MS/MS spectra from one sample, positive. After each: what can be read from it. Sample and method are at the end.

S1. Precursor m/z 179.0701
55.018: 121 C3H3O+
56.965: 401
105.070: 788 C8H9+ (C2H2O3 lost)
116.002: 147
117.070: 127 C9H9+ (CH2O3 lost)
119.049: 198 C8H7O+ (C2H4O2 lost)
133.065: 1000 C9H9O+ (CH2O2 lost)
134.012: 117
155.975: 251
175.028: 218
Annotation: Likely formula C10H10O3 ([M+H]+, ion C10H11O3+). Estimated probability 0.81. It comes off at 3.2 min.

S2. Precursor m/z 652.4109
87.044: 162 C4H7O2+
89.060: 1000 C4H9O2+
133.086: 640 C6H13O3+
140.068: 84
177.112: 185 C8H17O4+
182.082: 32
203.766: 25
282.123: 26
329.147: 221 C15H23NO7+•
347.157: 36
Annotation: Best ion formula, uncertain: C28H62NO15+. Class: Organooxygen compounds. Estimated probability 0.90. It comes off at 3.1 min.

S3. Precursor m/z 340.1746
55.055: 274 C4H7+
81.070: 85 C6H9+
83.086: 457 C6H11+
95.086: 242 C7H11+
107.085: 100 C8H11+
119.085: 93 C9H11+
126.091: 1000
241.120: 288
259.132: 345 C16H19O3+ (CH7NO3 lost)
305.138: 471 C17H21O5+ (H2O + NH3 lost)
Annotation: Best ion formula, uncertain: C17H26NO6+. Estimated probability 0.76. It comes off at 3.8 min.

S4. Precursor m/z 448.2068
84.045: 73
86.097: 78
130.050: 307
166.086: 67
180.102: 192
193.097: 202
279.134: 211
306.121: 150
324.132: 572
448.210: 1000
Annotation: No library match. Candidate ion formulas, none certain: C22H30N3O7+, score 0.73. Top candidate: [M+H]+ of C22H29N3O7. Under C22H30N3O7+: peaks explained: 279.134 C14H19N2O4+, 193.097 C10H13N2O2+, 180.102 C10H14NO2+, 166.086 C9H12NO2+, 130.050 C5H8NO3+, 86.097 C5H12N+, 84.045 C4H6NO+. It comes off at 3.0 min.

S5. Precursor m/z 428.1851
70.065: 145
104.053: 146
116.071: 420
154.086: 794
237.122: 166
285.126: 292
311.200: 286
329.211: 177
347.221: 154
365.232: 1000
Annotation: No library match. No formula scored well. Small ions: 154.086 C8H12NO2+, 116.071 C5H10NO2+, 70.065 C4H8N+. It comes off at 3.0 min.

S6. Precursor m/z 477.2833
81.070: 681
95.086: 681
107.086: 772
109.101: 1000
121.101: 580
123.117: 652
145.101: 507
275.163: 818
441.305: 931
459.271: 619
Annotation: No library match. No formula scored well. Losses from the precursor: HCl to 441.305. Small ions: 145.101 C11H13+, 123.117 C9H15+, 121.101 C9H13+, 109.101 C8H13+, 107.086 C8H11+, 95.086 C7H11+, 81.070 C6H9+. It comes off at 4.2 min.

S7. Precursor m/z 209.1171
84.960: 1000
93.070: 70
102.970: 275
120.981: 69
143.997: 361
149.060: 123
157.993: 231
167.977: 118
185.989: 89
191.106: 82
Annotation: Reads as calcium adduct ion (CaC6H21N2O3+). Estimated probability 0.59. It comes off at 2.9 min.

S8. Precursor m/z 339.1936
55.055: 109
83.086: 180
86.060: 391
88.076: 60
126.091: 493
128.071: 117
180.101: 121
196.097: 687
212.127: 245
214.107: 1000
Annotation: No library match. No formula scored well. Small ions: 128.071 C6H10NO2+, 126.091 C7H12NO+, 88.076 C4H10NO+, 86.060 C4H8NO+, 83.086 C6H11+, 55.055 C4H7+. It comes off at 3.0 min.

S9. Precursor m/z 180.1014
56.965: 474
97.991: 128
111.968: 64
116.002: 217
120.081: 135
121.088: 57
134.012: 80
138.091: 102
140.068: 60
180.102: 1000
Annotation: Composition C10H14NO2+; not identified further. It comes off at 4.3 min.

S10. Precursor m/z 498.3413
81.070: 187 C6H9+
126.022: 1000
145.102: 174 C11H13+
159.117: 190 C12H15+
337.253: 216 C24H33O+
409.273: 324 C27H37O3+ (H11NO4 lost)
427.284: 381 C27H39O4+ (H9NO3 lost)
445.298: 190
462.266: 191
480.276: 295
Annotation: Best ion formula, uncertain: C27H48NO7+. Estimated probability 0.53. It comes off at 3.8 min.

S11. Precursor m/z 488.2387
83.086: 35
95.085: 36
109.101: 31
121.101: 31
126.091: 62 C7H12NO+
180.102: 178 C10H14NO2+
327.134: 43 C18H19N2O4+
345.145: 1000 C18H21N2O5+
346.147: 71
410.209: 34
Annotation: Likely formula C25H33N3O7 ([M+H]+, ion C25H34N3O7+). Estimated probability 0.79. It comes off at 3.8 min.

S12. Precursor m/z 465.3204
81.070: 457 C6H9+
95.085: 476 C7H11+
109.101: 540 C8H13+
149.060: 491 C9H9O2+
257.154: 675
275.164: 1000 C17H23O3+
373.237: 552
393.279: 407 C27H37O2+ (H8O4 lost)
411.291: 451 C27H39O3+ (3 H2O lost)
429.303: 794
Annotation: Tentatively Ecdysone, CC(C(O)CCC(C)(C)O)C1CCC2(O)C3=CC(=O)C4CC(O)C(O)CC4(C)C3CCC12C or a related isomer (C27H44O6, [M+H]+). Class: Steroids and steroid derivatives. Estimated probability 0.58. It comes off at 3.7 min.
Structure candidates for C27H44O6 [M+H]+, most likely first: 27% Ecdysone, CC(C(O)CCC(C)(C)O)C1CCC2(O)C3=CC(=O)C4CC(O)C(O)CC4(C)C3CCC12C | 6% CC(C)(O)CCC(O)C(C)(O)C1CCC2C3=CC(=O)C4CC(O)C(O)CC4(C)C3CCC21C | 5% Ponasterone A, CC(C)CCC(O)C(C)(O)C1CCC2(O)C3=CC(=O)C4CC(O)C(O)CC4(C)C3CCC12C | 3% CC(C(O)CCC(C)(C)O)C1CCC2(O)C3=CCC4CC(O)C(O)C(=O)C4(C)C3CCC12C | 59% none of these

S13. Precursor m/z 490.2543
83.086: 100 C6H11+
109.101: 109 C8H13+
126.091: 118 C7H12NO+
180.102: 145 C10H14NO2+
287.138: 408 C16H19N2O3+
329.148: 188 C18H21N2O4+
347.160: 513 C18H23N2O5+
412.223: 173 C23H30N3O4+ (C2H6O3 lost)
472.244: 1000 C25H34N3O6+ (H2O lost)
473.245: 138
Annotation: Likely formula C25H32N2O7 ([M+NH4]+, ion C25H36N3O7+). A better scan would help confirm this. Estimated probability 0.78. It comes off at 3.7 min.

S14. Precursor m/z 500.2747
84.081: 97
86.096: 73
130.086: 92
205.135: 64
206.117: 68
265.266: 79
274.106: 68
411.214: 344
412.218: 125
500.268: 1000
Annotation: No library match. No formula scored well. Small ions: 130.086 C6H12NO2+, 86.096 C5H12N+, 84.081 C5H10N+. It comes off at 2.9 min.

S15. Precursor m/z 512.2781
81.070: 25
89.060: 25
95.086: 20
101.060: 21
109.101: 23
180.102: 1000 C10H14NO2+
181.105: 53
208.100: 551 C8H18NO3S+
305.185: 72 C17H25N2O3+
512.283: 72 C25H42N3O6S+ precursor
Annotation: Best ion formula, uncertain: C25H42N3O6S+. Estimated probability 0.50. It comes off at 3.5 min.

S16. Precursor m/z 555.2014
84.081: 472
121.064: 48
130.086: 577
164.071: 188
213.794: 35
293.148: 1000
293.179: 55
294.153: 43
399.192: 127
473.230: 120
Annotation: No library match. No formula scored well. Small ions: 130.086 C6H12NO2+, 84.081 C5H10N+. It comes off at 3.1 min.

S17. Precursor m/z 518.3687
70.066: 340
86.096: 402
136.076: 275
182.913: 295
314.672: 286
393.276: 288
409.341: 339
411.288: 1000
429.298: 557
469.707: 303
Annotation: Best ion formula, uncertain: C27H52NO8+. It comes off at 3.1 min.

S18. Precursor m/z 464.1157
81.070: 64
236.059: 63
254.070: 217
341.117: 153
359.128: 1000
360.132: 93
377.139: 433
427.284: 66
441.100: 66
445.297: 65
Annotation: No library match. Candidate ion formulas, none certain: C25H22NO6S+, score 0.21. Small ions: 81.070 C6H9+. It comes off at 3.2 min.

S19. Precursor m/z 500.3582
95.085: 84 C7H11+
113.096: 83 C7H13O+
159.117: 79 C12H15+
253.195: 145 C19H25+
365.284: 94 C26H37O+
411.289: 836 C27H39O3+ (H11NO4 lost)
412.292: 96
429.299: 1000 C27H41O4+ (H9NO3 lost)
430.303: 115
447.310: 154 C27H43O5+ (2 H2O + NH3 lost)
Annotation: Tentatively CC(CCC(=O)C(O)C(O)CO)C1CCC2C3C(O)CC4CC(O)CCC4(C)C3CC(O)C12C or a related isomer (C27H46O7, [M+NH4]+). Class: Steroids and steroid derivatives. Estimated probability 0.50. It comes off at 4.1 min.

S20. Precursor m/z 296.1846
74.024: 370 C2H4NO2+
84.081: 61 C5H10N+
93.070: 54 C7H9+
126.091: 55 C7H12NO+
149.096: 1000 C10H13O+
205.159: 79 C14H21O+ (C2H5NO3 lost)
232.928: 146
250.939: 156
278.175: 86 C16H24NO3+ (H2O lost)
296.184: 76 C16H26NO4+ precursor
Annotation: Likely formula C16H25NO4 ([M+H]+, ion C16H26NO4+). Estimated probability 0.86. It comes off at 3.0 min.

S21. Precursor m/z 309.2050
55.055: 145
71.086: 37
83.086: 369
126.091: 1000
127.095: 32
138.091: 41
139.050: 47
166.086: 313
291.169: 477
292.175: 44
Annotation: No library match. No formula scored well. Small ions: 83.086 C6H11+, 55.055 C4H7+. It comes off at 3.1 min.

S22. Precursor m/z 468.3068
121.065: 62 C8H9O+
161.092: 80
180.101: 30 C10H14NO2+
208.168: 105 C11H23NNaO+
223.120: 34 C12H17NO3+•
254.102: 43
285.147: 224 C16H22NaO3+
314.122: 81
348.075: 95
468.308: 1000 C27H43NNaO4+ precursor
Annotation: Best ion formula, uncertain: C27H43NNaO4+. This ion alone may not settle the call. Estimated probability 0.73. It comes off at 3.1 min.

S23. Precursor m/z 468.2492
81.070: 71 C6H9+
107.086: 59 C8H11+
110.071: 71 C5H8N3+
156.077: 94 C6H10N3O2+
180.102: 67 C10H14NO2+
285.159: 134 C17H21N2O2+
343.166: 181 C19H23N2O4+
344.173: 1000 C19H24N2O4+•
345.179: 240
468.249: 408 C26H34N3O5+ precursor
Annotation: Best ion formula, uncertain: C26H34N3O5+. May be an in-source fragment. Estimated probability 0.54. It comes off at 3.6 min.

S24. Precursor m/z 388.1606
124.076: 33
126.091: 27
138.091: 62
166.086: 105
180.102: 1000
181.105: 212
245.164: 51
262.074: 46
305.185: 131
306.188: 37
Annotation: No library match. Candidate ion formulas, none certain: C14H28N3NaO6P+, score 0.17. Small ions: 138.091 C8H12NO+. It comes off at 3.2 min.

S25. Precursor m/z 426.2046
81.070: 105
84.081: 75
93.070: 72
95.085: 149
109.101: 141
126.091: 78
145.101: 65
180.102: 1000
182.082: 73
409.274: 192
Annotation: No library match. Candidate ion formulas, none certain: C28H28NO3+, score 0.09. Small ions: 145.101 C11H13+, 126.091 C7H12NO+, 109.101 C8H13+, 95.085 C7H11+, 93.070 C7H9+, 84.081 C5H10N+, 81.070 C6H9+. It comes off at 3.4 min.

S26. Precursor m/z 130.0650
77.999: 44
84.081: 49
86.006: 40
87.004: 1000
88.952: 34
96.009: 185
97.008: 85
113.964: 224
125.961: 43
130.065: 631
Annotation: Composition C9H8N+; not identified further. May be an in-source fragment. Some main peaks are unassigned, so the spectrum may be mixed. It comes off at 3.1 min.

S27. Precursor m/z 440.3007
95.085: 110 C7H11+
109.101: 100 C8H13+
145.029: 185 C9H5O2+
157.101: 89 C12H13+
177.054: 1000 C10H9O3+
265.155: 285
351.231: 237 C24H31O2+ (H11NO4 lost)
369.242: 351 C24H33O3+ (H9NO3 lost)
386.242: 125
387.251: 174 C24H35O4+ (2 H2O + NH3 lost)
Annotation: Likely formula C24H38O6 ([M+NH4]+, ion C24H42NO6+). Class: Steroids and steroid derivatives. A better scan would help confirm this. Estimated probability 0.90. It comes off at 3.7 min.

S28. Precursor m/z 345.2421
147.117: 204 C11H15+
159.117: 395 C12H15+
161.133: 202 C12H17+
180.102: 1000
238.039: 315
253.195: 516 C19H25+ (C3H8O3 lost)
285.184: 274 C19H25O2+ (C3H8O lost)
299.236: 192 C21H31O+ (CH2O2 lost)
327.231: 889 C22H31O2+ (H2O lost)
345.242: 239 C22H33O3+ precursor
Annotation: Composition C22H33O3+; not identified further. Estimated probability 1.00. It comes off at 4.2 min.
Structure candidates, most likely first: 17% Dinorhyocholic acid, CC(C(=O)O)C1CCC2C3C(O)C(O)C4CC(O)CCC4(C)C3CCC12C as [M+H-2H2O]+ | 9% CC1C(=O)OC2CC3C4CCC5CC6OC6CC5(C)C4CCC3(C)C21 as [M+H]+ | 7% CC1C(=O)OC2CC3C4CCC5CC(O)C(O)CC5(C)C4CCC3(C)C21 as [M+H-H2O]+ | 4% CC(C(=O)O)C1CCC2C3CC(=O)C45CC4CCC5(C)C3CCC12C as [M+H]+ | 4% CC1C(=O)OC2CC3C4CCC5CC(=O)CCC5(C)C4CCC3(C)C21 as [M+H]+ | 59% none of these

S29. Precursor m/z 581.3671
73.029: 23 C3H5O2+
86.045: 23
89.060: 164
133.086: 113
178.880: 20
191.208: 21
230.079: 21 C10H14O6+•
303.173: 26 C22H23O+
563.358: 37 C32H51O8+ (H2O lost)
581.367: 1000 C32H53O9+ precursor
Annotation: Best ion formula, uncertain: C32H53O9+. Estimated probability 0.69. It comes off at 3.7 min.

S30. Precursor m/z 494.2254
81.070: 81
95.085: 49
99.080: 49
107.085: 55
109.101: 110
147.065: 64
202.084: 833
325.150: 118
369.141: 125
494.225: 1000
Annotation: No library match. No formula scored well. Small ions: 147.065 C6H11O4+, 109.101 C8H13+, 107.085 C8H11+, 99.080 C6H11O+, 95.085 C7H11+, 81.070 C6H9+. It comes off at 3.8 min.

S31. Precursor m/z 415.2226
72.081: 214 C4H10N+
73.029: 194 C3H5O2+
80.055: 163
87.044: 133 C4H7O2+
89.060: 1000
133.086: 427
177.112: 138
220.133: 215 C13H18NO2+
237.160: 171 C13H21N2O2+
250.143: 135 C14H20NO3+
Annotation: Likely formula C23H30N2O5 ([M+H]+, ion C23H31N2O5+). Class: Phenols. A better scan would help confirm this. Estimated probability 0.88. It comes off at 3.4 min.
Structure candidates for C23H30N2O5 [M+H]+, most likely first: 17% COc1cc(CCC(=O)NCCCCNC(=O)CCc2ccc(O)cc2)ccc1O (in silico) | 83% none of these

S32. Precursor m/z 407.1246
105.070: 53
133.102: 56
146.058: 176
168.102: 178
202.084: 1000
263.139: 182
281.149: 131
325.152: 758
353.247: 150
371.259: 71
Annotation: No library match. No formula scored well. Small ions: 133.102 C10H13+, 105.070 C8H9+. It comes off at 3.2 min.

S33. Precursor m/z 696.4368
87.044: 150 C4H7O2+
89.060: 1000 C4H9O2+ from *CCOCCO
131.070: 25
133.086: 603 C6H13O3+ from *CCOCCOCCO
177.113: 139 C8H17O4+ from *CCOCCOCCOCCO
204.862: 24
303.763: 30
372.378: 38
632.058: 33
Annotation: Likely HO-PEG15-OH, OCCOCCOCCOCCOCCOCCOCCOCCOCCOCCOCCOCCOCCOCCOCCO (C30H62O16, [M+NH4]+). Class: Organooxygen compounds. Estimated probability 0.89. It comes off at 3.2 min.
Structure candidates for C30H62O16 [M+NH4]+, most likely first: 89% HO-PEG15-OH, OCCOCCOCCOCCOCCOCCOCCOCCOCCOCCOCCOCCOCCOCCOCCO | 11% none of these

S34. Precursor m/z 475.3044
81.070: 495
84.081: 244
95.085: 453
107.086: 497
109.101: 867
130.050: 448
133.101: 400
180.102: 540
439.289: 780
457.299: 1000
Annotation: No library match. No formula scored well. Small ions: 133.101 C10H13+, 130.050 C5H8NO3+, 109.101 C8H13+, 107.086 C8H11+, 95.085 C7H11+, 84.081 C5H10N+, 81.070 C6H9+. It comes off at 3.6 min.

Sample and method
Species: Rattus norvegicus
MS platform: maXis
This injection: method: C18 reverse-phase LC-MS/MS, positive polarity; material: feces
Project: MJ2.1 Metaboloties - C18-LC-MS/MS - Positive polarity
Tags: MJ2.1 metabolites
